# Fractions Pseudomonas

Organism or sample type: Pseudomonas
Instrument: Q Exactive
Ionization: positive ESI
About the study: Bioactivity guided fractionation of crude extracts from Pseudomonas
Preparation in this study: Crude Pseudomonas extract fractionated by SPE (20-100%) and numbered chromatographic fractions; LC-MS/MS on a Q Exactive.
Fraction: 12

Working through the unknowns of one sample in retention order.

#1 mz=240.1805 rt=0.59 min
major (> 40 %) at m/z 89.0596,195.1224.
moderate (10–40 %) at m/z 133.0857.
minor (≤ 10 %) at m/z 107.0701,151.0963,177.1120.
Likely 3,6,9,12-Tetraoxatetradecan-1-ol, CCOCCOCCOCCOCCO (C10H22O5, [M+NH4]+). Likely class: Organooxygen compounds.
Peaks: 195.1224 C8H19O5+ loss of C2H7N; 177.1120 C8H17O4+ loss of C2H9NO; 151.0963 C6H15O4+ (piece *OCCOCCOCCO); 107.0701 C4H11O3+ (piece *OCCOCCO); 89.0596 C4H9O2+
Candidates for C10H22O5 [M+NH4]+, with the chance of each: 3,6,9,12-Tetraoxatetradecan-1-ol, CCOCCOCCOCCOCCO 73%; not listed 27%

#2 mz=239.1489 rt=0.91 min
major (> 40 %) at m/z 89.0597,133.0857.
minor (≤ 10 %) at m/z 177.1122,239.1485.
Likely pentaethylene glycol, OCCOCCOCCOCCOCCO (C10H22O6, [M+H]+). Likely class: Organooxygen compounds.
Peaks: 239.1485 precursor; 133.0857 C6H13O3+ (piece *CCOCCOCCO); 89.0597 C4H9O2+ (piece *CCOCCO)
Candidates for C10H22O6 [M+H]+, with the chance of each: pentaethylene glycol, OCCOCCOCCOCCOCCO 90%; not listed 10%

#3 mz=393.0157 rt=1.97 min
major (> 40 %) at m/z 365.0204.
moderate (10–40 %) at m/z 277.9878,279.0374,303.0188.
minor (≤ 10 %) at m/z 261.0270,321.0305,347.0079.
Mass differences fit CO to 365.0204. Ranked ion formulas (unconfirmed): C13H14ClN2O8S+ 0.22. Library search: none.

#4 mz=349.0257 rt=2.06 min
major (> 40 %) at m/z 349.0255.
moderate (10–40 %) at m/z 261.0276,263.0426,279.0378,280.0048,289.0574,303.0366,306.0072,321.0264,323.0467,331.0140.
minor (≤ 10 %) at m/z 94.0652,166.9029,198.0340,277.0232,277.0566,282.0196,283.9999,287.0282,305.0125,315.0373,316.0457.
Mass differences fit H2O to 331.0140, H2S to 315.0373. Small ions: 94.0652 C6H8N+. Formula: undetermined. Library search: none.

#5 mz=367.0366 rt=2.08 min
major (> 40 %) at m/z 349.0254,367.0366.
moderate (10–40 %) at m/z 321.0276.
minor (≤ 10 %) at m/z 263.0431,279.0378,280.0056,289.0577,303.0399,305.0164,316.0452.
Mass differences fit H2O to 349.0254. Ranked ion formulas (unconfirmed): C16H10F3N2O3S+ 0.69. Top candidate: [M+H]+ of C16H9F3N2O3S. Under C16H10F3N2O3S+: main product ions: 349.0254 C16H8F3N2O2S+, 289.0577 C15H8F3N2O+, 263.0431 C13H6F3N2O+. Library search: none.

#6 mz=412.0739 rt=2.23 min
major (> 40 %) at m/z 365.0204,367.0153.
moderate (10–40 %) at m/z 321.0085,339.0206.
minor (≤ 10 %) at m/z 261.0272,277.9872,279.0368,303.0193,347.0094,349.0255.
Mass differences fit C2H7N to 367.0153. Ranked ion formulas (unconfirmed): C13H18NO14+ 0.11. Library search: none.

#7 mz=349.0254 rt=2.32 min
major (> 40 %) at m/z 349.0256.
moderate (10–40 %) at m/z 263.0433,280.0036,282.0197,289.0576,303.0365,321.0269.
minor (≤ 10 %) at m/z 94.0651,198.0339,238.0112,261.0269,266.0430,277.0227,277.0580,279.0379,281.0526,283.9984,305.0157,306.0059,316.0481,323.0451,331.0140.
Mass differences fit H2O to 331.0140. Small ions: 94.0651 C6H8N+. Formula: undetermined. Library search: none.

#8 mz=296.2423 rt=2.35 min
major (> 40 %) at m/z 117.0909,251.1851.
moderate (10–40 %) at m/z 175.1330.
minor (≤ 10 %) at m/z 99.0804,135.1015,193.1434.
[M+NH4]+ of C14H30O5; best candidate, uncertain: CCOCC(C)OCC(C)OCC(C)OCC(C)O. Likely class: Organooxygen compounds.
Peaks: 251.1851 C12H27O5+ loss of C2H7N; 193.1434 C9H21O4+; 135.1015 C6H15O3+; 117.0909 C6H13O2+
Candidates for C14H30O5 [M+NH4]+, with the chance of each: CCOCC(C)OCC(C)OCC(C)OCC(C)O 53%; 2-[2-[2-(2-ethoxypropoxy)propoxy]propoxy]propan-1-ol, CCOC(C)COC(C)COC(C)COC(C)CO 6%; not listed 41%

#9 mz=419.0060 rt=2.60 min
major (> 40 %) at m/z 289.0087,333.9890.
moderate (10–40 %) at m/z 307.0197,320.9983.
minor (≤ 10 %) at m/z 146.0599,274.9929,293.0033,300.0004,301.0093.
Probably not a sample metabolite as such: iron adduct ion, FeC17H15O9+.

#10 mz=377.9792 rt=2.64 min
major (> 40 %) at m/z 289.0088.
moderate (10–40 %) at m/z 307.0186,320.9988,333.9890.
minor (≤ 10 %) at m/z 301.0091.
Mass differences fit CO2 to 333.9890. Ranked ion formulas (unconfirmed): C16H13BrNO3S+ 0.20. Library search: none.

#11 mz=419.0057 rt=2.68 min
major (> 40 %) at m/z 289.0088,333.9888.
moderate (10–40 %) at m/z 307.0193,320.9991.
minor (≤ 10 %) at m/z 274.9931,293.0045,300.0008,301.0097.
Probably not a sample metabolite as such: iron adduct ion, FeC17H15O9+.

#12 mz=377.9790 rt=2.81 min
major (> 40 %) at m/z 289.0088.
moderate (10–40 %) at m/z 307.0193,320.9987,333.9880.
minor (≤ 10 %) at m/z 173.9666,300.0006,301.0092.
Mass differences fit CO2 to 333.9880. Ranked ion formulas (unconfirmed): C16H13BrNO3S+ 0.11. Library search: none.

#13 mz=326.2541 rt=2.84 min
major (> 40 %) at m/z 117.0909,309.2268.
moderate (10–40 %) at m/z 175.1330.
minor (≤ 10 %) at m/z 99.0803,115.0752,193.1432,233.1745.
[M+NH4]+ of C15H32O6; a weak lead is PPG (5), CC(O)COC(C)COC(C)COC(C)COC(C)CO or something close to it. Likely class: Organooxygen compounds.
Peaks: 309.2268 C15H33O6+ loss of NH3; 233.1745 C12H25O4+ loss of C3H11NO2; 193.1432 C9H21O4+; 175.1330 C9H19O3+; 117.0909 C6H13O2+; 115.0752 C6H11O2+
Candidates for C15H32O6 [M+NH4]+, with the chance of each: PPG (5), CC(O)COC(C)COC(C)COC(C)COC(C)CO 33%; OCCCOCCCOCCCOCCCOCCCO 22%; CC(O)COCC(C)OCC(C)OCC(C)OCC(C)O (in silico) 6%; CC(O)COC(C)COCC(C)OCC(C)OCC(C)O 4%; CC(O)COCC(C)OC(C)COCC(C)OC(C)CO 3%; not listed 32%

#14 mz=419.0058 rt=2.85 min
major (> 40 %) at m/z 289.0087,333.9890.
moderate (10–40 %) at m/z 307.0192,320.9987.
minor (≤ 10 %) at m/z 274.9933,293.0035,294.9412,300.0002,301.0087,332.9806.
Probably not a sample metabolite as such: iron adduct ion, FeC17H15O9+.

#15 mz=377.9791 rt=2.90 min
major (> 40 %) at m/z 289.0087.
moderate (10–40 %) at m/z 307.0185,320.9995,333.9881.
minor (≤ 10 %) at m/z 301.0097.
Mass differences fit CO2 to 333.9881. Ranked ion formulas (unconfirmed): C16H13BrNO3S+ 0.32. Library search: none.

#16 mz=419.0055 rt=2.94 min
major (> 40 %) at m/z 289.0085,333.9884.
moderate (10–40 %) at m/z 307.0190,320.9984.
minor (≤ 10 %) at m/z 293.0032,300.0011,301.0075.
Probably not a sample metabolite as such: iron adduct ion, FeC17H15O9+.

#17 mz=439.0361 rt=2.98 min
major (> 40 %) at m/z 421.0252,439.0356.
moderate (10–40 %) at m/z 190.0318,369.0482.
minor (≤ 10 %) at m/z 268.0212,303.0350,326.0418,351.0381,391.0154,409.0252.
Mass differences fit H2O to 421.0252. Ranked ion formulas (unconfirmed): C18H16ClN2O7S+ 0.15. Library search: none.

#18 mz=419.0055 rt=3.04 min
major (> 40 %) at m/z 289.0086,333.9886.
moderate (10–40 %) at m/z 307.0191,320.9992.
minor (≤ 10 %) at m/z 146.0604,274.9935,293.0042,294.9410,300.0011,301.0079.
Probably not a sample metabolite as such: iron adduct ion, FeC17H15O9+.

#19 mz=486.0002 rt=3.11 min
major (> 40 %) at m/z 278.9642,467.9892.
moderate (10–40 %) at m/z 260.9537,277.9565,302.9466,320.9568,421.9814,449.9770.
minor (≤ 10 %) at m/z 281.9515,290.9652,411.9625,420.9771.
Reads as inorganic or metal-containing ion.

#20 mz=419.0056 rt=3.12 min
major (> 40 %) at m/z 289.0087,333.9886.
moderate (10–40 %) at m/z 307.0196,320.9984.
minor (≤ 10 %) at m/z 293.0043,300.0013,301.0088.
Probably not a sample metabolite as such: iron adduct ion, FeC17H15O9+.

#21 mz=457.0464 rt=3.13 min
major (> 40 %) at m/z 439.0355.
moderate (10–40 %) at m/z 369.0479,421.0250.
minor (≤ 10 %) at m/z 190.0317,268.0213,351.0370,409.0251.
Mass differences fit H2O to 439.0355, 2 H2O to 421.0250. Ranked ion formulas (unconfirmed): C22H14N2NaO6S+ 0.32. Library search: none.

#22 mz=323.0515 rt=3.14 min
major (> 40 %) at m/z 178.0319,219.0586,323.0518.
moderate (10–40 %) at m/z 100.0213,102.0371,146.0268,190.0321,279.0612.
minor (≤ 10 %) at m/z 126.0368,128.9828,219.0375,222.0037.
Likely CN1C(C(=O)O)CSC1c1csc(-c2ccccc2O)n1 (C14H14N2O3S2, [M+H]+). Likely class: Carboxylic acids and derivatives.
Peaks: 323.0518 precursor; 279.0612 C13H15N2OS2+ loss of CO2; 222.0037 C10H8NOS2+; 219.0586 C11H11N2OS+; 190.0321 C10H8NOS+; 178.0319 C9H8NOS+ (piece *c1csc(-c2ccccc2O)n1); 146.0268 C5H8NO2S+ (piece *C1SCC(C(=O)O)N1C); 126.0368 C6H8NS+; 102.0371 C4H8NS+; 100.0213 C4H6NS+
Candidates for C14H14N2O3S2 [M+H]+, with the chance of each: CN1C(C(=O)O)CSC1c1csc(-c2ccccc2O)n1 72%; not listed 28%
